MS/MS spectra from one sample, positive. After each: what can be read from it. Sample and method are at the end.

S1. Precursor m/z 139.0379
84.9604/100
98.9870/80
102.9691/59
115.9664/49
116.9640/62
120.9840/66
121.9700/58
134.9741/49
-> Tentative composition C7H7O3+. This scan alone may not settle the call. Much of the strong signal is not assigned to this ion. tR 1.5 min.

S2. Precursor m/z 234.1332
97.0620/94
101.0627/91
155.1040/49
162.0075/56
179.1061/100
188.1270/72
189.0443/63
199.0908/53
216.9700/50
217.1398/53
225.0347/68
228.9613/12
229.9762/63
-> Tentative composition C10H20NO5+. Another ion of the same compound would help confirm this. Much of the strong signal is not assigned to this ion. tR 2.2 min.

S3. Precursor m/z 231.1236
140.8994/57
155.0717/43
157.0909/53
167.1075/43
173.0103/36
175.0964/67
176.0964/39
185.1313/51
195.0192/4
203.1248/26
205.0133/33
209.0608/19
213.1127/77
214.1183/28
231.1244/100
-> Tentative composition C11H19O5+. This scan alone may not settle the call. tR 2.7 min.

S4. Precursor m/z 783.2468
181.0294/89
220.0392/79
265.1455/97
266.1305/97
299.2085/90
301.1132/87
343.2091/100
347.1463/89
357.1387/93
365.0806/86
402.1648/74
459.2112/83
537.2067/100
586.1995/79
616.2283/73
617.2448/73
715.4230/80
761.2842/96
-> Tentative composition C37H44NaO17+. Another ion of the same compound would help confirm this. Estimated probability 0.65. tR 3.7 min.
Assigned peaks: 357.1387 = C13H25O11+; 301.1132 = C10H21O10+; 265.1455 = C15H21O4+

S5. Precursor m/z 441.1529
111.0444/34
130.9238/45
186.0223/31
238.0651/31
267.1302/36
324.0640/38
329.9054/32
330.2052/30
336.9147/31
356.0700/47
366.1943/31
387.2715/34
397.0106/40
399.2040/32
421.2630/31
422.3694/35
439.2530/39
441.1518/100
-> Ion formula C22H26NaO8+; adduct and structure open. Another ion of the same compound would help confirm this. Much of the strong signal is not assigned to this ion. tR 3.8 min.

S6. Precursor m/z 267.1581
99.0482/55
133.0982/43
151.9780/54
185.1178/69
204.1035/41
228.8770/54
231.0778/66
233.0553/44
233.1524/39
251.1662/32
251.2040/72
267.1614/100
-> Tentative composition C15H23O4+. May be an in-source fragment. Much of the strong signal is not assigned to this ion. tR 3.9 min.

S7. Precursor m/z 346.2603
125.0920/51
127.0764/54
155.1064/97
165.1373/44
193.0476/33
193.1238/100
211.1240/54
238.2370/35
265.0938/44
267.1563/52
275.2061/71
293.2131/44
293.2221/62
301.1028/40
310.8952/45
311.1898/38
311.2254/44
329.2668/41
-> Tentative composition C18H36NO5+. This scan alone may not settle the call. Much of the strong signal is not assigned to this ion. tR 4.0 min.

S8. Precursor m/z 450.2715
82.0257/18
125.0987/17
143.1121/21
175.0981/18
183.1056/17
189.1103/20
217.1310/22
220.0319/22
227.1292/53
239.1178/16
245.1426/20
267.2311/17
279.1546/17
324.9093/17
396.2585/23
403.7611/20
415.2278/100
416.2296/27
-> Ion formula C21H40NO9+; adduct and structure open. This scan alone may not settle the call. tR 4.4 min.

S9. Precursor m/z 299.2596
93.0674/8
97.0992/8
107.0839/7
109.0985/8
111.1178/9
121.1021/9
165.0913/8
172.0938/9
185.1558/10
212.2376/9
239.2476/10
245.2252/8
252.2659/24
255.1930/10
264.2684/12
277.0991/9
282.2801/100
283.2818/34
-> Ion formula C18H35O3+; adduct and structure open. This scan alone may not settle the call. Much of the strong signal is not assigned to this ion. tR 5.7 min.

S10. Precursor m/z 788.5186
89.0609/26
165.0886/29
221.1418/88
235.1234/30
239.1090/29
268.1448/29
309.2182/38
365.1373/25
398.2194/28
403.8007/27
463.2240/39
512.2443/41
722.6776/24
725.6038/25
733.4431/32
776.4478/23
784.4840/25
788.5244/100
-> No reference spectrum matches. No confident formula. By mass alone: 89.0609 C4H9O2+. Possible markers: 89.0609 (polyethylene glycol unit). tR 6.4 min.

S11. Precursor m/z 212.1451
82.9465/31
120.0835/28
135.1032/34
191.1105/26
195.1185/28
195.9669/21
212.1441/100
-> Ion formula C15H18N+; adduct and structure open. This scan alone may not settle the call. tR 6.6 min.

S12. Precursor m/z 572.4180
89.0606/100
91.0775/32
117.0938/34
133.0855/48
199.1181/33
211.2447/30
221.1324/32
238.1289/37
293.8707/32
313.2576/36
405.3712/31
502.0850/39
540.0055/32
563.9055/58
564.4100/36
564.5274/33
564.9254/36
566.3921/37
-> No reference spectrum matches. No confident formula. By mass alone: 89.0606 C4H9O2+. Possible markers: 89.0606 (polyethylene glycol unit). tR 7.6 min.

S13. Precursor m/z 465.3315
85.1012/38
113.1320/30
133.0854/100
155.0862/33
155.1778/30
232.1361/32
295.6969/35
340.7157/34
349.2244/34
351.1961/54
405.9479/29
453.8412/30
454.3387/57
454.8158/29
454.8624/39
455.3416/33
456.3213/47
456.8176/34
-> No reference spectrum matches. No confident formula. By mass alone: 155.1778 C11H23+, 155.0862 C12H11+, 113.1320 C8H17+, 85.1012 C6H13+. tR 7.7 min.

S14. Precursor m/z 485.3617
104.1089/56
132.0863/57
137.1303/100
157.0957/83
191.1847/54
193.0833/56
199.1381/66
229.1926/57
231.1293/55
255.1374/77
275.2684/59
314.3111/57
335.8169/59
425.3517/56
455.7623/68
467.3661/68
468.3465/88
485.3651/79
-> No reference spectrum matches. No confident formula. tR 7.9 min.

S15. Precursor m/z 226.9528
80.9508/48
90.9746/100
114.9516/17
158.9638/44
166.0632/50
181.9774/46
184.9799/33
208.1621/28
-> Reads as inorganic or metal-containing ion. This scan alone may not settle the call. Estimated probability 0.75. tR 8.1 min.

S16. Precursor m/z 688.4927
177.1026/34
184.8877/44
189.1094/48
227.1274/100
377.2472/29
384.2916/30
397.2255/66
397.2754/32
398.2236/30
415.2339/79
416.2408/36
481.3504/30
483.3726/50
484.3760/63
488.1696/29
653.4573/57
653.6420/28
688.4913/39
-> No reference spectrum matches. No confident formula. Mass differences fit H2O + NH3 to 653.4573. tR 8.5 min.

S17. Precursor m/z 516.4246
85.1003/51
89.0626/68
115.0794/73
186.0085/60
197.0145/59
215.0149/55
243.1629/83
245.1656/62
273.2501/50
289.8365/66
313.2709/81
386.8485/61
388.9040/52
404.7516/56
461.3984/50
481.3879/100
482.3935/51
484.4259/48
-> Tentative composition C29H58NO6+. Much of the strong signal is not assigned to this ion. tR 8.6 min.

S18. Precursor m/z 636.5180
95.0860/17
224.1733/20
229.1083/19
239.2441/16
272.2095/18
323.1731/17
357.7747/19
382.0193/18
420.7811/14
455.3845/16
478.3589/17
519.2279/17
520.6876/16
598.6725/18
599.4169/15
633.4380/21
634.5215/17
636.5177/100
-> Tentative composition C36H71NNaO6+. Another ion of the same compound would help confirm this. tR 8.7 min.

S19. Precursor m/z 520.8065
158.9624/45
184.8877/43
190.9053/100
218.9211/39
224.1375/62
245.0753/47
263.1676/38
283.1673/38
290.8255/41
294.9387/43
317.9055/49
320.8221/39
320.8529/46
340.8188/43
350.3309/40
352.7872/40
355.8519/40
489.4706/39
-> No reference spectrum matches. No confident formula. tR 9.5 min.

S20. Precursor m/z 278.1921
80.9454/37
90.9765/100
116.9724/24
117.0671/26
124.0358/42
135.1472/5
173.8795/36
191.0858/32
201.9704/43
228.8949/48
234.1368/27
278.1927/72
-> Ion formula C20H24N+; adduct and structure open. This scan alone may not settle the call. Much of the strong signal is not assigned to this ion. tR 9.9 min.

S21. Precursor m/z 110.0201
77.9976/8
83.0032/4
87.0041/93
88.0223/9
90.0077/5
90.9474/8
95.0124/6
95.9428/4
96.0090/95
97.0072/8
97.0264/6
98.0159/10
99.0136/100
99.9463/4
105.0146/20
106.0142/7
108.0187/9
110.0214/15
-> Likely magnesium adduct ion: MgC2H7O2Na+. This scan alone may not settle the call. Estimated probability 0.80. tR 10.0 min.

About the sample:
Source: Homo sapiens
Instrument: maXis
Method: C18 positive ESI, maXis Q-TOF
Clinical group: healthy
Treatment: no beauty products
Time: week 1.5
Material: skin swab, Foot
Dataset: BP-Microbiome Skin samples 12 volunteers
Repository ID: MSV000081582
